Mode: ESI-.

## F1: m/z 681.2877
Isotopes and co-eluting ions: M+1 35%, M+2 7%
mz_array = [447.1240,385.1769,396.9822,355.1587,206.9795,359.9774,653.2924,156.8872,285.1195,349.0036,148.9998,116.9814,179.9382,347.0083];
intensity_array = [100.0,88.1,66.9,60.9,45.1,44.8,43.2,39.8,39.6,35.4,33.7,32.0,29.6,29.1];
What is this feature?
Mass differences fit CO to 653.2924. RT = 590 s Energy setting: 52.

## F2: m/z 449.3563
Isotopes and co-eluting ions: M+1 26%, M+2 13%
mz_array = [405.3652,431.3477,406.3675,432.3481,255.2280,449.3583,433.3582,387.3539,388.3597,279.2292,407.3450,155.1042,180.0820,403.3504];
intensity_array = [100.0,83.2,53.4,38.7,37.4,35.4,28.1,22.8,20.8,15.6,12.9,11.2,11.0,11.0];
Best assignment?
Mass differences fit C2H2O to 407.3450, CO2 to 405.3652, CH2O2 to 403.3504. RT = 598 s Energy setting: 33.

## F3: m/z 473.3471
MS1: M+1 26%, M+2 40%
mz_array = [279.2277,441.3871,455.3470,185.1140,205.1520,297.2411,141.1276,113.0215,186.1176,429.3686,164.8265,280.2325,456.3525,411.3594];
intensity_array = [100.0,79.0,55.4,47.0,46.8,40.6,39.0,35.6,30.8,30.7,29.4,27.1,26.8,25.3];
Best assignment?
No confident match or formula. RT = 599 s Energy setting: 35.4.

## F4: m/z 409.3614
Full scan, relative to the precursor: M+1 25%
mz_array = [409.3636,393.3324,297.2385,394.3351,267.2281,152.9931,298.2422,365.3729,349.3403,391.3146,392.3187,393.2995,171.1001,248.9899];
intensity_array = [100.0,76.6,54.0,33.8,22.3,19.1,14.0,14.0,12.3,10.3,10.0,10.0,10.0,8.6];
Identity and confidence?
Mass differences fit CO2 to 365.3729, C2H4O2 to 349.3403. RT = 602 s Energy setting: 30.

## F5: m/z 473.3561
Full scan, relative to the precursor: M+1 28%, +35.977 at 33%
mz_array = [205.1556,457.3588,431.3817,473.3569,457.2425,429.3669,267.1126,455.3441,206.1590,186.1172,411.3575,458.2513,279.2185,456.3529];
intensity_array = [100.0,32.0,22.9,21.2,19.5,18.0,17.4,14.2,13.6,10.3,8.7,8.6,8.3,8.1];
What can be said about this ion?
Mass differences fit H2O to 455.3441, CO2 to 429.3669. RT = 611 s Energy setting: 35.4.

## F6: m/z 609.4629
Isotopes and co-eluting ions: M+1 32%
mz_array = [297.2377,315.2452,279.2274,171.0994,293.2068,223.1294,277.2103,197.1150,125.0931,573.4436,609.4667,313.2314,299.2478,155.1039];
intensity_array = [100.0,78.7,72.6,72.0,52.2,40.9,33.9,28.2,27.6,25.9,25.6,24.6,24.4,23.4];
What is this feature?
Mass differences fit 2 H2O to 573.4436. RT = 617 s Energy setting: 46.

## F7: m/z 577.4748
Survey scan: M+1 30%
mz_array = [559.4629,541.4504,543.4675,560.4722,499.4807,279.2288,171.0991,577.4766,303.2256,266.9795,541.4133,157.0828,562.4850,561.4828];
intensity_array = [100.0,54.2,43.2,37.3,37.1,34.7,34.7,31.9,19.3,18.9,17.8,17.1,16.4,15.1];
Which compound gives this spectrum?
Mass differences fit H2O to 559.4629. RT = 623 s Energy setting: 44.

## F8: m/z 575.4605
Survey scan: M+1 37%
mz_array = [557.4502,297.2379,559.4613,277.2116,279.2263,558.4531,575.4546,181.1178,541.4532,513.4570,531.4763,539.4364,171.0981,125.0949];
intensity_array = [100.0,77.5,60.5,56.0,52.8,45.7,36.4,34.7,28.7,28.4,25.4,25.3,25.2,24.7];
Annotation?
Tentative composition C36H63O5-. A better scan would help confirm this. Much of the strong signal is not assigned to this ion. RT = 626 s Energy setting: 44.

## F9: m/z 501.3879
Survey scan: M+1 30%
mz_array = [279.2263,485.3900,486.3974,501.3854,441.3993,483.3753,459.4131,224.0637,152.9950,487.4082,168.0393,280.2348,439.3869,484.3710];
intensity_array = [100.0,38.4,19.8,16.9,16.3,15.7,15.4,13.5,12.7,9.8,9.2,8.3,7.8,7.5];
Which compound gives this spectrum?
Tentative formulas, best first: C27H53N2O6- (score 0.80, explains 42%). The first would be C27H54N2O6 as [M-H]-. Assuming C27H53N2O6-: fragment formulas: 483.3753 C27H51N2O5-, 439.3869 C26H51N2O3-, 279.2263 C13H31N2O4-. Mass differences fit H2O to 483.3753. RT = 627 s Energy setting: 38.

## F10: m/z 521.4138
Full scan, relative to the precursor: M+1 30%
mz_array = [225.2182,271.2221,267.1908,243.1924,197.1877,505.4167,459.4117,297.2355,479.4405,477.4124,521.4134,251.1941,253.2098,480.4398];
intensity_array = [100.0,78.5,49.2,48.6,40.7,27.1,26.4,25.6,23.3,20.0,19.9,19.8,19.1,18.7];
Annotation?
Tentative composition C32H57O5-. A better scan would help confirm this. Much of the strong signal is not assigned to this ion. RT = 630 s Energy setting: 39.

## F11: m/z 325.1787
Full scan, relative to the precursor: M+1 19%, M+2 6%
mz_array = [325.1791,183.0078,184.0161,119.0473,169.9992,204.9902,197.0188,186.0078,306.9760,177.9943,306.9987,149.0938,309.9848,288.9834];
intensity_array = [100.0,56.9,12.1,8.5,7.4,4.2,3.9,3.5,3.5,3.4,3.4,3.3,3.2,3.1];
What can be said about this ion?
Tentative composition C21H25O3-. (p = 0.58). RT = 631 s Energy setting: 24.

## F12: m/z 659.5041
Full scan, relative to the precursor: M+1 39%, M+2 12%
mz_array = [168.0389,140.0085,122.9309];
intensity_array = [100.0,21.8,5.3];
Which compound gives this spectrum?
Tentative composition C36H72N2O6P-. A better scan would help confirm this. RT = 641 s Energy setting: 50.3.

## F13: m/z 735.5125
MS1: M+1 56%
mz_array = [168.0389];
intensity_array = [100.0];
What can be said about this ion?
Tentative composition C39H77ClN2O6P-. RT = 660 s Energy setting: 56.

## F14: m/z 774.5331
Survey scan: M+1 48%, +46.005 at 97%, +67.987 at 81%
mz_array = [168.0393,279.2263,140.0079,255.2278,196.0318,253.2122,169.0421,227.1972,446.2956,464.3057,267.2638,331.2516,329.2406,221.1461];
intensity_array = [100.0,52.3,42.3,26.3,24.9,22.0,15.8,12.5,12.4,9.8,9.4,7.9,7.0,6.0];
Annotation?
Not annotated. RT = 666 s Energy setting: 59.5.

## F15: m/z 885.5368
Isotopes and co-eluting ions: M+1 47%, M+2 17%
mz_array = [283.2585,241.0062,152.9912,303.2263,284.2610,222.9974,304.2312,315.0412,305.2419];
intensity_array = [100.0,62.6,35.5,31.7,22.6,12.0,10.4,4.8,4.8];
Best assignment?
Ion formula C47H82O13P-; adduct and structure open. RT = 675 s Energy setting: 68.

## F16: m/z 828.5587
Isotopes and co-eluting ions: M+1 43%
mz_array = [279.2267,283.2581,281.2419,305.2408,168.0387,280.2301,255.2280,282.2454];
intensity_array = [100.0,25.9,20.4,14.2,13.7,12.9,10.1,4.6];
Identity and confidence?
Tentative composition C45H81NO10P-. What was isolated is the M+2 isotope of that ion. RT = 678 s Energy setting: 64.

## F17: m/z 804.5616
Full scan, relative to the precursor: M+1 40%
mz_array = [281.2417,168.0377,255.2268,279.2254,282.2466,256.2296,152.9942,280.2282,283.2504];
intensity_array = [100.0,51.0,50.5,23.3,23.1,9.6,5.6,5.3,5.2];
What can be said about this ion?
Tentative composition C43H81NO10P-. What was isolated is the M+2 isotope of that ion. RT = 702 s Energy setting: 61.9.

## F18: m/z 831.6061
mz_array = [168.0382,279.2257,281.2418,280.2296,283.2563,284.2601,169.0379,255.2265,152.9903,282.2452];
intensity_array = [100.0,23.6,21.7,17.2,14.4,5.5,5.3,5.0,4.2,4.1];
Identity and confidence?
Tentative composition C46H88O10P-. Much of the strong signal is not assigned to this ion. RT = 704 s Energy setting: 64.

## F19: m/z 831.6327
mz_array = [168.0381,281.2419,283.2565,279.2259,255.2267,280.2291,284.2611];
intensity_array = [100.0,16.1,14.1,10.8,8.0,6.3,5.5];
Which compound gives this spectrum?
Tentative composition C49H88N2O6P-. RT = 710 s Energy setting: 64.

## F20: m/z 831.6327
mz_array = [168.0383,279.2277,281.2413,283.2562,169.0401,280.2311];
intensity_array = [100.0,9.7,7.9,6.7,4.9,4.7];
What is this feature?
Tentative composition C49H88N2O6P-. RT = 746 s Energy setting: 64.

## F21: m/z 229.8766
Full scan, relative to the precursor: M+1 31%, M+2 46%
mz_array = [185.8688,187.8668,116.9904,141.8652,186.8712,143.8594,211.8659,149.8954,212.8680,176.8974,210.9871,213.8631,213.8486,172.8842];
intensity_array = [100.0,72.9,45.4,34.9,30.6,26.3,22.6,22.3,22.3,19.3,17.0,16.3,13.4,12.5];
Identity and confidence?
Mass differences fit H2O to 211.8659, C2H2O to 187.8668. RT = 981 s Energy setting: 16.

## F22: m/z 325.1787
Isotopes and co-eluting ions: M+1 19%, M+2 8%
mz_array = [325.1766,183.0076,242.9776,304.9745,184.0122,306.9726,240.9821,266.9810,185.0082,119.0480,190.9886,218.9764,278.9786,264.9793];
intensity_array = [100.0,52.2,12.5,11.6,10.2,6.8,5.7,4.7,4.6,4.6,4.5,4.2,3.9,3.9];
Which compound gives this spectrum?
Tentative composition C21H25O3-. (p = 0.68). RT = 1003 s Energy setting: 24.

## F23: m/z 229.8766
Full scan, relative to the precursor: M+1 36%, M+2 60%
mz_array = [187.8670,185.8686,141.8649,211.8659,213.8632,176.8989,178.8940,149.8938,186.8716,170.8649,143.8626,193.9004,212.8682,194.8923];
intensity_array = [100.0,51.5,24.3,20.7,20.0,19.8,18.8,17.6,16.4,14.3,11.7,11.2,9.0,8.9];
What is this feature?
Reads as inorganic or metal-containing ion. (p = 0.80). RT = 1019 s Energy setting: 16.

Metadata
Sample origin: Homo sapiens
Acquired on: Agilent 6550 QTOF
Sample: material: follicular fluid; method: RPLC negative mode; fertility status: Control; sample source: Follicular fluid
Study: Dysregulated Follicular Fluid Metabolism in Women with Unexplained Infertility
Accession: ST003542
